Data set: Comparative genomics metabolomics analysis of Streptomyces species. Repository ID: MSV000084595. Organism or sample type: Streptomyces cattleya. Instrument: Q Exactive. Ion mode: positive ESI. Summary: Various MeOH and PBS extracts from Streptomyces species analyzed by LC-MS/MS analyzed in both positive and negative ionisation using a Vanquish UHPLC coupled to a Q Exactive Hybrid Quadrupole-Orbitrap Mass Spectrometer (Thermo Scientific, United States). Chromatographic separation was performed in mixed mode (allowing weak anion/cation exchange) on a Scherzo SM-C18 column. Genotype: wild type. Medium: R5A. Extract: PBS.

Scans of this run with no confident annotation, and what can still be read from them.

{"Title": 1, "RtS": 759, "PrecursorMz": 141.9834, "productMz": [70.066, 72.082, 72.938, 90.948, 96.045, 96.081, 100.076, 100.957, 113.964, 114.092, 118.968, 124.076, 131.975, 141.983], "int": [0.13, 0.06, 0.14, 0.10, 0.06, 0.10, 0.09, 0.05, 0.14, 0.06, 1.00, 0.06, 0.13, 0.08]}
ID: Likely chromium adduct ion: CrC2H6N2O2+. Confidence 0.60.

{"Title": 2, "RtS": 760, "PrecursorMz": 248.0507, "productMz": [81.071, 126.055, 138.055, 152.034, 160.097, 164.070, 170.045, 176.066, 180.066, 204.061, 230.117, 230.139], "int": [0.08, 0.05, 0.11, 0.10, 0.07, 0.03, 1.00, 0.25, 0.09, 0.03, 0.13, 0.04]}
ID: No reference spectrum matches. Formula: undetermined.

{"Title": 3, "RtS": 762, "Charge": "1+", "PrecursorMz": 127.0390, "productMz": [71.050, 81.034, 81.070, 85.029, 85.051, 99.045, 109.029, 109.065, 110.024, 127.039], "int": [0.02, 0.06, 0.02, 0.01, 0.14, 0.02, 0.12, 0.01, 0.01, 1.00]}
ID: Ion formula C6H7O3+; adduct and structure open. Class: Phenols. Confidence 1.00.
Peak formulas, by exact mass: 71.050: C4H7O+ (C2O2 lost); 81.034: C5H5O+ (CH2O2 lost); 99.045: C5H7O2+ (CO lost); 109.029: C6H5O2+ (H2O lost); 127.039: precursor

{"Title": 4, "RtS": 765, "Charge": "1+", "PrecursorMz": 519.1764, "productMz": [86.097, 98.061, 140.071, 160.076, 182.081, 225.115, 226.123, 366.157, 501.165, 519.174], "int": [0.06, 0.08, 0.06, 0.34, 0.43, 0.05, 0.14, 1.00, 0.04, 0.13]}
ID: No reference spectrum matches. Formula: undetermined. Fragments with one fitting formula: 140.071 C7H10NO2+, 98.061 C5H8NO+, 86.097 C5H12N+.

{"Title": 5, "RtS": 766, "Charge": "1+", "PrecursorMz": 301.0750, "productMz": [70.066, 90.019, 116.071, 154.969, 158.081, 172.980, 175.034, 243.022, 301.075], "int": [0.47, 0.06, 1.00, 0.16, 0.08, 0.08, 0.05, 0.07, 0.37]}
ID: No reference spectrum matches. Ranked ion formulas (unconfirmed): C8H14N4NaO7+ (score 0.10, explains 63%). Fragments with one fitting formula: 70.066 C4H8N+. Possible markers: 70.066 (proline immonium).

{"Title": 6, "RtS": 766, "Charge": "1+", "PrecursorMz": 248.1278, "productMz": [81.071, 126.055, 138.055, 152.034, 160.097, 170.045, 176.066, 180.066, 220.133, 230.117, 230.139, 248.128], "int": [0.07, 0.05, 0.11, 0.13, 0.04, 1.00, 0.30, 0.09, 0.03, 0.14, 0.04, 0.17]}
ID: Ion formula C14H18NO3+; adduct and structure open. Some main peaks are unassigned, so the spectrum may be mixed.

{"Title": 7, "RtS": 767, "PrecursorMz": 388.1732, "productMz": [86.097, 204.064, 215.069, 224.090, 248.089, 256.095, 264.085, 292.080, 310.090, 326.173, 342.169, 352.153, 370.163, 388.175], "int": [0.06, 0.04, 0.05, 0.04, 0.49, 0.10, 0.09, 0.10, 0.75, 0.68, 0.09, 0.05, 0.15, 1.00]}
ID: Likely formula C19H27NO6 ([M+Na]+, ion C19H27NNaO6+). Confidence 0.96.
Peak formulas, by exact mass: 86.097: C5H12N+; 204.064: C9H11NNaO3+; 215.069: C11H12NaO3+; 224.090: C9H15NNaO4+; 248.089: C11H15NNaO4+; 256.095: C13H15NNaO3+; 264.085: C11H15NNaO5+; 292.080: C12H15NNaO6+ (C7H12 lost); 326.173: C18H25NNaO3+ (CH2O3 lost); 342.169: C18H25NNaO4+ (CH2O2 lost); 370.163: C19H25NNaO5+ (H2O lost); 388.175: precursor
Possible structures for C19H27NO6 [M+Na]+ (probability): Harzianic acid, CCCC=CC=CC(O)=C1C(=O)C(CC(O)(C(=O)O)C(C)C)N(C)C1=O: 0.44; CCCC=CC=CC(O)=C1C(=O)NC(CC(O)(C(=O)O)C(C)CC)C1=O (in silico): 0.03; something else: 0.53

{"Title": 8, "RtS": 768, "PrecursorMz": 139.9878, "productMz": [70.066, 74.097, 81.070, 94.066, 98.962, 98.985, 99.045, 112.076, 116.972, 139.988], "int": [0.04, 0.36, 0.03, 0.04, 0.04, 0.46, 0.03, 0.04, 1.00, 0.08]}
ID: Reads as inorganic or metal-containing ion. Confidence 0.80.

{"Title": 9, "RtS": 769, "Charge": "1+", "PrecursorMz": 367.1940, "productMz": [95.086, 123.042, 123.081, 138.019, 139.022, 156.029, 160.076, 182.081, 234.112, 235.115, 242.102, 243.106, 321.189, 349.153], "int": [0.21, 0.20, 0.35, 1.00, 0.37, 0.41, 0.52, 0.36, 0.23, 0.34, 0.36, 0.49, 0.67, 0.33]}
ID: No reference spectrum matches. Formula: undetermined. Losses from the precursor: CH2O2 to 321.189. Fragments with one fitting formula: 123.081 C8H11O+, 95.086 C7H11+.

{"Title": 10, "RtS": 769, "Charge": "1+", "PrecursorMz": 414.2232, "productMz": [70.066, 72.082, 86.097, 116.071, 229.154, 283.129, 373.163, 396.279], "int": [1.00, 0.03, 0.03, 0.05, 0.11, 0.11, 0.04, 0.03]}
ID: Likely formula C19H31N3O7 ([M+H]+, ion C19H32N3O7+). Confidence 0.72.
Peak formulas, by exact mass: 70.066: C4H8N+; 116.071: C5H10NO2+; 229.154: C11H21N2O3+; 283.129: C13H19N2O5+

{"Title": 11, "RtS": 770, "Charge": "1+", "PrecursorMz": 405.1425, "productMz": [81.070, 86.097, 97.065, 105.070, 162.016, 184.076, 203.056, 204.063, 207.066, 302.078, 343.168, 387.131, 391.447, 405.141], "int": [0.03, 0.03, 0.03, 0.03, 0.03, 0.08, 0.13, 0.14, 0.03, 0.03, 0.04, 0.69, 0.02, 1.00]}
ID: Likely formula C21H22N2O5 ([M+Na]+, ion C21H22N2NaO5+). Confidence 0.74.
Peak formulas, by exact mass: 86.097: C5H12N+; 105.070: C8H9+; 162.016: C6H5NNaO3+; 184.076: C12H10NO+; 203.056: C9H10NNaO3+•; 204.063: C9H11NNaO3+; 207.066: C11H11O4+; 387.131: C21H20N2NaO4+ (H2O lost); 405.141: precursor

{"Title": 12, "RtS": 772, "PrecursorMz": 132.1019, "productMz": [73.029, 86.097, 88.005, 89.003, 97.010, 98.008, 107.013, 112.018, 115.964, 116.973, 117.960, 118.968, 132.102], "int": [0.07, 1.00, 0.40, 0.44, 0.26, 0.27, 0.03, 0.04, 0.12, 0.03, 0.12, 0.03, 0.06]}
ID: Likely formula C6H13NO2 ([M+H]+, ion C6H14NO2+). Some main peaks are unassigned, so the spectrum may be mixed.

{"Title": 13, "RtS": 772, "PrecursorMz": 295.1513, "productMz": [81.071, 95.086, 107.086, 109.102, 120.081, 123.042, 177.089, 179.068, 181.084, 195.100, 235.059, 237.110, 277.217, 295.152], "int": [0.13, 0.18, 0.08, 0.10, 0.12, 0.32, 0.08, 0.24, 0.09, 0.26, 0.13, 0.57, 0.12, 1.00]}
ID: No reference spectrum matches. Formula: undetermined. Fragments with one fitting formula: 120.081 C8H10N+, 109.102 C8H13+, 107.086 C8H11+, 95.086 C7H11+, 81.071 C6H9+. Possible markers: 120.081 (phenylalanine immonium).

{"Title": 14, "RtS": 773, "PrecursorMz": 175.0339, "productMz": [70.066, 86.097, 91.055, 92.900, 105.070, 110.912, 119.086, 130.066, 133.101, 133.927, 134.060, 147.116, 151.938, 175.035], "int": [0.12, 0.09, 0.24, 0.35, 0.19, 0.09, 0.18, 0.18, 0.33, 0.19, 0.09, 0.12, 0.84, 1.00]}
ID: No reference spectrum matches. Formula: undetermined.

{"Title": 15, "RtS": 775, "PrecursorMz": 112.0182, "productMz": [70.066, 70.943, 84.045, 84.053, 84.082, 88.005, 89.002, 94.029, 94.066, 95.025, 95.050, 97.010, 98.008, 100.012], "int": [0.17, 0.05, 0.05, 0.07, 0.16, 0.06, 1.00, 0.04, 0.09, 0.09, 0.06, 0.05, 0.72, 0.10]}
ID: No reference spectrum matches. Formula: undetermined.

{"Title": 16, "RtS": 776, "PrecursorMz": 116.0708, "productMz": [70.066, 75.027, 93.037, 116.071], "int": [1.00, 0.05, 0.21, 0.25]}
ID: Tentatively Proline, O=C(O)C1CCCN1 or a related isomer (C5H9NO2, [M+H]+). Confidence 0.70.
Peak formulas, by exact mass: 70.066: C4H8N+ (CH2O2 lost); 116.071: precursor
Possible structures for C5H9NO2 [M+H]+ (probability): Proline, O=C(O)C1CCCN1: 0.35; something else: 0.65

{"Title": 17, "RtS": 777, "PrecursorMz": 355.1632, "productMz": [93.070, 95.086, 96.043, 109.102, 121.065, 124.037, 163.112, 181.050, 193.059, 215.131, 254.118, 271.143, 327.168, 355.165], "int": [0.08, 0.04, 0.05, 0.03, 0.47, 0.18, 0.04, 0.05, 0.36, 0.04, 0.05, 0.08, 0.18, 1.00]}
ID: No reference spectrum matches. Formula: undetermined. Losses from the precursor: CO to 327.168. Fragments with one fitting formula: 163.112 C11H15O+, 121.065 C8H9O+, 109.102 C8H13+, 95.086 C7H11+, 93.070 C7H9+.

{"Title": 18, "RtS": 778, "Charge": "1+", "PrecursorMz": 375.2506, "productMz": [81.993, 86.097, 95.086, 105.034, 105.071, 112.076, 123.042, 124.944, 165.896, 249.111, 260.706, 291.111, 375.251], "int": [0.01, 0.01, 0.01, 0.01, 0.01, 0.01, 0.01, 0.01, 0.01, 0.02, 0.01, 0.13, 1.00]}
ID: Best ion formula, uncertain: C21H36NaO4+. Another ion of the same compound would help confirm this.

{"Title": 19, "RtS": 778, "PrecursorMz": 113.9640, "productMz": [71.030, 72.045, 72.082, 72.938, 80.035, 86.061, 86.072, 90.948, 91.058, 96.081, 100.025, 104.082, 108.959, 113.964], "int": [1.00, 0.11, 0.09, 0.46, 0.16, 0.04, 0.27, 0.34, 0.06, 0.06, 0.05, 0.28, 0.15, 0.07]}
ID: Likely iron adduct ion: FeC2H4NO+. This scan alone may not settle the call. Confidence 0.95.

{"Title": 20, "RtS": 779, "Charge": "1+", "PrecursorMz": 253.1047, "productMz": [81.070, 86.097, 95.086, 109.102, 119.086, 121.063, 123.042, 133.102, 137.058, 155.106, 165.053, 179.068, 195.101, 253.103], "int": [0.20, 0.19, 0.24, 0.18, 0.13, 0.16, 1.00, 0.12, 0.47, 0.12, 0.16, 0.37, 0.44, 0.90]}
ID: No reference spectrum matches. Formula: undetermined. Losses from the precursor: C5H8O4 to 121.063. Fragments with one fitting formula: 109.102 C8H13+, 95.086 C7H11+, 86.097 C5H12N+, 81.070 C6H9+. Possible markers: 86.097 (leucine or isoleucine immonium).

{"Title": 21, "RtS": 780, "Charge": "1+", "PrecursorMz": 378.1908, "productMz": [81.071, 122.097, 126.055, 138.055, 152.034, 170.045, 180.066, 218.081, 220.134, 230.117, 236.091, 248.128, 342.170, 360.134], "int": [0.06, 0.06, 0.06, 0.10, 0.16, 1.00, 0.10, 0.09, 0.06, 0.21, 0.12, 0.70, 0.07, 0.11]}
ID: Likely formula C20H27NO6 ([M+H]+, ion C20H28NO6+). Confidence 0.81.
Peak formulas, by exact mass: 81.071: C6H9+; 122.097: C8H12N+; 126.055: C6H8NO2+; 138.055: C7H8NO2+; 152.034: C7H6NO3+; 170.045: C7H8NO4+; 180.066: C9H10NO3+; 218.081: C12H12NO3+; 220.134: C13H18NO2+; 230.117: C14H16NO2+; 236.091: C12H14NO4+; 248.128: C14H18NO3+; 342.170: C20H24NO4+ (2 H2O lost)

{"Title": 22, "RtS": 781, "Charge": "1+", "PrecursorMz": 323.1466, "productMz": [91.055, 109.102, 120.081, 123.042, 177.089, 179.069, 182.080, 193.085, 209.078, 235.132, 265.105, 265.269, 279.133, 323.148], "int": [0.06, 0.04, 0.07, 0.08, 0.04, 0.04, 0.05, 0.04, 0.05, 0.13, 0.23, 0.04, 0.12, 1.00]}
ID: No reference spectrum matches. Formula: undetermined. Losses from the precursor: C6H10O4 to 177.089. Fragments with one fitting formula: 120.081 C8H10N+. Possible markers: 120.081 (phenylalanine immonium).

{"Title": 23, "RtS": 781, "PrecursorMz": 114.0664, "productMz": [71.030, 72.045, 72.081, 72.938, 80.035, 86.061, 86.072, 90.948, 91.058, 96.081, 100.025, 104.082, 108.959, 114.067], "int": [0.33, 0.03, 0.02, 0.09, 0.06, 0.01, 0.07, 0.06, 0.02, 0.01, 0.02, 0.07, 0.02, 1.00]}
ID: Best ion formula, uncertain: C4H8N3O+. Possibly formed in the source.

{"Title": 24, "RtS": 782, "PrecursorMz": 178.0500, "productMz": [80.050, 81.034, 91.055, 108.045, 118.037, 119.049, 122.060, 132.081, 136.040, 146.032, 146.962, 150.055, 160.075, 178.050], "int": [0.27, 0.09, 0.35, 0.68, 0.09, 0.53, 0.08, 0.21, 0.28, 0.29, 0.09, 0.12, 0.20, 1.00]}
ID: [M+H-H2O]+ of C9H9NO4; best candidate, uncertain: N-Acetyl Mesalazine, CC(=O)Nc1ccc(O)c(C(=O)O)c1. Confidence 0.61.
Peak formulas, by exact mass: 80.050: C5H6N+ (C4H2O3 lost); 81.034: C5H5O+ (C4H3NO2 lost); 91.055: C7H7+ (C2HNO3 lost); 108.045: C6H6NO+ (C3H2O2 lost); 119.049: C8H7O+ (CHNO2 lost); 122.060: C7H8NO+ (C2O2 lost); 136.040: C7H6NO2+ (C2H2O lost); 150.055: C8H8NO2+ (CO lost); 178.050: precursor
Possible structures (probability): N-Acetyl Mesalazine, CC(=O)Nc1ccc(O)c(C(=O)O)c1 as [M+H-H2O]+: 0.61; 4-(furan-2-ylmethylidene)-2-methyl-1,3-oxazol-5-one, CC1=NC(=Cc2ccco2)C(=O)O1 as [M+H]+: 0.03; something else: 0.36

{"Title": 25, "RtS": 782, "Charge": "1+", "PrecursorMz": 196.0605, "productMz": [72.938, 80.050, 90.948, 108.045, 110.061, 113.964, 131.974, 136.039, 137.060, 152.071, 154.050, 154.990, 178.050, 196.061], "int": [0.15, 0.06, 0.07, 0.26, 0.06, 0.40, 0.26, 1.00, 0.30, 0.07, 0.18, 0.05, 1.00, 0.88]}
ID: [M+H]+ of C9H9NO4; best candidate, uncertain: N-Acetyl Mesalazine, CC(=O)Nc1ccc(O)c(C(=O)O)c1. Class: Benzene and substituted derivatives. Confidence 0.53.
Peak formulas, by exact mass: 80.050: C5H6N+; 108.045: C6H6NO+ (C3H4O3 lost); 110.061: C6H8NO+ (C3H2O3 lost); 136.039: C7H6NO2+ (C2H4O2 lost); 137.060: C8H9O2+ (CHNO2 lost); 152.071: C8H10NO2+ (CO2 lost); 154.050: C7H8NO3+ (C2H2O lost); 178.050: C9H8NO3+ (H2O lost); 196.061: precursor
Possible structures for C9H9NO4 [M+H]+ (probability): N-Acetyl Mesalazine, CC(=O)Nc1ccc(O)c(C(=O)O)c1: 0.53; something else: 0.47

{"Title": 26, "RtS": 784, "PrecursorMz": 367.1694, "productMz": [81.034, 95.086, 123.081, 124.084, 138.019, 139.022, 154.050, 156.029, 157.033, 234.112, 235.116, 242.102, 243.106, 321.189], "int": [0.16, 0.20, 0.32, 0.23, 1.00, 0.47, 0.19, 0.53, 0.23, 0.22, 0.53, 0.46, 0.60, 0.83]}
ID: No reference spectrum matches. Formula: undetermined. Fragments with one fitting formula: 154.050 C7H8NO3+, 123.081 C8H11O+, 95.086 C7H11+, 81.034 C5H5O+.

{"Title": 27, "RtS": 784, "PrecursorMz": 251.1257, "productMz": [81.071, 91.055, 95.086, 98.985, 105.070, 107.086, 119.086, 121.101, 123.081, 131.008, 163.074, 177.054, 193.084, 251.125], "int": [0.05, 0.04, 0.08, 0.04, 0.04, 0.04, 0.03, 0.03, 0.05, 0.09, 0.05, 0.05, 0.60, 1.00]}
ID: Likely formula C12H20O4 ([M+Na]+, ion C12H20NaO4+). Confidence 0.83.
Peak formulas, by exact mass: 81.071: C6H9+; 91.055: C7H7+; 95.086: C7H11+; 105.070: C8H9+; 107.086: C8H11+; 119.086: C9H11+; 121.101: C9H13+; 123.081: C8H11O+; 163.074: C8H12NaO2+ (C4H8O2 lost); 193.084: C9H14NaO3+ (C3H6O lost); 251.125: precursor

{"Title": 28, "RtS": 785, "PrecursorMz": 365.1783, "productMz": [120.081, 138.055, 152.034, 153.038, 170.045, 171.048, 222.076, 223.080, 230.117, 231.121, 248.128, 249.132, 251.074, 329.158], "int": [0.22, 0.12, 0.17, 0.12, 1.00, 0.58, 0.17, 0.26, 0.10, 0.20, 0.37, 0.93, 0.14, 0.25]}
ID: Best ion formula, uncertain: C19H26NO6+. What was isolated is the M+1 isotope of that ion.

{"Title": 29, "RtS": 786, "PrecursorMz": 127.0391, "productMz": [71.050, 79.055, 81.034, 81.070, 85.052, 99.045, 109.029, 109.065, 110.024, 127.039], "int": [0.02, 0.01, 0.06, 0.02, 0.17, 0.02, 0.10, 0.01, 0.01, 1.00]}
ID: Ion formula C6H7O3+; adduct and structure open. Class: Phenols. Confidence 1.00.
Peak formulas, by exact mass: 71.050: C4H7O+ (C2O2 lost); 81.034: C5H5O+ (CH2O2 lost); 99.045: C5H7O2+ (CO lost); 109.029: C6H5O2+ (H2O lost); 127.039: precursor
